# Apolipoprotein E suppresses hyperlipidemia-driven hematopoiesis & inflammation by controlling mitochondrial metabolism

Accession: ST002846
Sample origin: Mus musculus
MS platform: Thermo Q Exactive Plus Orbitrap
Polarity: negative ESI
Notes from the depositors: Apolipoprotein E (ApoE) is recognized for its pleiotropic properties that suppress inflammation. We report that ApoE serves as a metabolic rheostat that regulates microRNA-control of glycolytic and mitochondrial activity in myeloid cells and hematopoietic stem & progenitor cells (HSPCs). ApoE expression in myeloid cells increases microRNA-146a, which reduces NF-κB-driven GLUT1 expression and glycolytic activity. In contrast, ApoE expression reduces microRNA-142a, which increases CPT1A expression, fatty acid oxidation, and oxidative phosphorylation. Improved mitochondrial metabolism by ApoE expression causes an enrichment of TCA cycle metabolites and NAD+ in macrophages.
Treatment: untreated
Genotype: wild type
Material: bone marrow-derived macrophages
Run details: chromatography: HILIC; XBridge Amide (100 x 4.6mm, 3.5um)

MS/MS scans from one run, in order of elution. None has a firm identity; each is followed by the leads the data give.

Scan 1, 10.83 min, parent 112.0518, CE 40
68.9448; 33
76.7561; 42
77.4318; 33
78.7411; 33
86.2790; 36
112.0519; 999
Best ion formula, uncertain: C4H6N3O-. A better scan would help confirm this.

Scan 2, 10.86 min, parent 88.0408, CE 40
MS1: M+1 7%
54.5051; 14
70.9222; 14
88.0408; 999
Ion formula C3H6NO2-; adduct and structure open. A better scan would help confirm this.

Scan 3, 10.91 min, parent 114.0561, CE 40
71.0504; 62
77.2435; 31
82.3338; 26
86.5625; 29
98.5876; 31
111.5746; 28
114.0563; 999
Ion formula C5H8NO2-; adduct and structure open. A better scan would help confirm this.

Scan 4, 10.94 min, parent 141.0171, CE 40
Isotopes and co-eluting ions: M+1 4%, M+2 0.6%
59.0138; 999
Best ion formula, uncertain: C4H6NaO4-. Another ion of the same compound would help confirm this.
Assigned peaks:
  m/z 59.0138 C2H3O2- (loss of C2H3NaO2)

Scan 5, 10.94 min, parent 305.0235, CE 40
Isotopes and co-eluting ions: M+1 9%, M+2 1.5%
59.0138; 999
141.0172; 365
Likely salt cluster ion: C8H12O8Na3-.

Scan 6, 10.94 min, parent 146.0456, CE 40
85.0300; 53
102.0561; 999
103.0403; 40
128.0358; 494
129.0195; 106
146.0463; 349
Likely glutamic acid, NC(CCC(=O)O)C(=O)O or a close isomer (C5H9NO4, [M-H]-). Class: Carboxylic acids and derivatives.
Assigned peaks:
  m/z 85.0300 C4H5O2- (loss of CH3NO2)
  m/z 102.0561 C4H8NO2- (loss of CO2)
  m/z 103.0403 C4H7O3- (loss of HNCO)
  m/z 128.0358 C5H6NO3- (loss of H2O)
  m/z 129.0195 C5H5O4- (loss of NH3)
  m/z 146.0463 C5H8NO4- (precursor)
Candidates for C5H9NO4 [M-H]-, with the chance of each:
  glutamic acid, NC(CCC(=O)O)C(=O)O: 44%
  other: 56%

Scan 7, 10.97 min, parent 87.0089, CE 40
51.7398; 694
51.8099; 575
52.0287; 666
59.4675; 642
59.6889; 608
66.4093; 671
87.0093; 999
Best ion formula, uncertain: C3H3O3-. Another ion of the same compound would help confirm this. Some main peaks are unassigned, so the spectrum may be mixed.

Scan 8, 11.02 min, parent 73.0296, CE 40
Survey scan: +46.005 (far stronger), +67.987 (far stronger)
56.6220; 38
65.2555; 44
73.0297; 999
Best ion formula, uncertain: C3H5O2-. A better scan would help confirm this.

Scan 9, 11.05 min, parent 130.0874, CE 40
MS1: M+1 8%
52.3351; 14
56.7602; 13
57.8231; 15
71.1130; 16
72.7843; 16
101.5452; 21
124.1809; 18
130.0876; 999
Ion formula C6H12NO2-; adduct and structure open. A better scan would help confirm this.

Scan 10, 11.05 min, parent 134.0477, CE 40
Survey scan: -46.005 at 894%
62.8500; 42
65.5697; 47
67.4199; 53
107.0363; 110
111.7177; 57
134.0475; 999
Ion formula C5H4N5-; adduct and structure open. A better scan would help confirm this.

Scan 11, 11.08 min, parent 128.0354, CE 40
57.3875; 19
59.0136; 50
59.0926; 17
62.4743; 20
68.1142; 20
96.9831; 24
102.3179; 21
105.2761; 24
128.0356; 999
Ion formula C5H6NO3-; adduct and structure open. A better scan would help confirm this.

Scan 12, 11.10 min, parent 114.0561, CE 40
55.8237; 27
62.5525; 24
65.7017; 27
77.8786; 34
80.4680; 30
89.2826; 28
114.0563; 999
Ion formula C5H8NO2-; adduct and structure open. A better scan would help confirm this.

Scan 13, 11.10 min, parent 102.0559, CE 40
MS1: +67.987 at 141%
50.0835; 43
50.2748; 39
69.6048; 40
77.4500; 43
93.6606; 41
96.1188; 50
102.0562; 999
Ion formula C4H8NO2-; adduct and structure open. A better scan would help confirm this.

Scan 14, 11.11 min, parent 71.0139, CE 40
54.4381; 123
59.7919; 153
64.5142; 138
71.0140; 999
Ion formula C3H3O2-; adduct and structure open. Another ion of the same compound would help confirm this. The spectrum may be mixed.

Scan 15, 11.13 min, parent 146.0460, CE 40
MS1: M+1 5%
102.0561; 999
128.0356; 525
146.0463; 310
Best structure, with high confidence: glutamic acid, NC(CCC(=O)O)C(=O)O (C5H9NO4, [M-H]-). Class: Carboxylic acids and derivatives.
Assigned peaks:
  m/z 102.0561 C4H8NO2- (loss of CO2)
  m/z 128.0356 C5H6NO3- (loss of H2O)
  m/z 146.0463 C5H8NO4- (precursor)
Candidates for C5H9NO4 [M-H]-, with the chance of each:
  glutamic acid, NC(CCC(=O)O)C(=O)O: 96%
  other: 4%

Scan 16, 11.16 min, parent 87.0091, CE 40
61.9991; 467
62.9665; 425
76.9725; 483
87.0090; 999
Best ion formula, uncertain: C3H3O3-. Some main peaks are unassigned, so the spectrum may be mixed.

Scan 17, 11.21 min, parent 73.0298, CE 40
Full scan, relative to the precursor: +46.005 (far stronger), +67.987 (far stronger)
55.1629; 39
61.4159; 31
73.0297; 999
Ion formula C3H5O2-; adduct and structure open. A better scan would help confirm this.

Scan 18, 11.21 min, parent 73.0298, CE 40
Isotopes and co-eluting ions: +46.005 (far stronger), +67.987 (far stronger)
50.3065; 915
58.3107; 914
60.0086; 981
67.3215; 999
Ion formula C3H5O2-; adduct and structure open. A better scan would help confirm this. Some main peaks are unassigned, so the spectrum may be mixed.

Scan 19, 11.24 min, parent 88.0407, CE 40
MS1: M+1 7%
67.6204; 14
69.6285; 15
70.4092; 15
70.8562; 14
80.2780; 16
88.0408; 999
Best ion formula, uncertain: C3H6NO2-. A better scan would help confirm this.
